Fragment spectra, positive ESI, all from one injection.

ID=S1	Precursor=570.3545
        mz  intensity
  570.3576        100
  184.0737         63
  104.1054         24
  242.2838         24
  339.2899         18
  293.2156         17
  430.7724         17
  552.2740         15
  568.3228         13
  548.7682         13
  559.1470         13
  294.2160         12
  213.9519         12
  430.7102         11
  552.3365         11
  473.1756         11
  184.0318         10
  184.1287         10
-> Composition C30H53NO7P+; not identified further. A better scan would help confirm this. Retention 7.4 min.

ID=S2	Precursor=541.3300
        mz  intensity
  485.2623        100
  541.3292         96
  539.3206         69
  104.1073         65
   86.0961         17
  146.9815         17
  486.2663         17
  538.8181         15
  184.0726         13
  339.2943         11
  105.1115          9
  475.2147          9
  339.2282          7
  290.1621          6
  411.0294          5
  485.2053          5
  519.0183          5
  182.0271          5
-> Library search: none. No confident formula. Low-mass fragments fit 104.1073 C5H14NO+, 86.0961 C5H12N+. Retention 7.5 min.

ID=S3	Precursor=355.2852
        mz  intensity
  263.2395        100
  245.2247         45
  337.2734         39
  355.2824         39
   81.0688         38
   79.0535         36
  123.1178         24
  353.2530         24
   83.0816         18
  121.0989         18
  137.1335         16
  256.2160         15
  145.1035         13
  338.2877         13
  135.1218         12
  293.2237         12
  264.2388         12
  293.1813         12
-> Composition C21H39O4+; not identified further. Retention 7.5 min.

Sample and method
Organism: Mus musculus
MS platform: Bruker impact HD (Q-TOF)
Preparation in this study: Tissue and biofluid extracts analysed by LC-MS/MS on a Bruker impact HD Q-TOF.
Time: embryonic day 17.5
Treatment: saline (vehicle control)
Material: maternal small intestine
Dataset: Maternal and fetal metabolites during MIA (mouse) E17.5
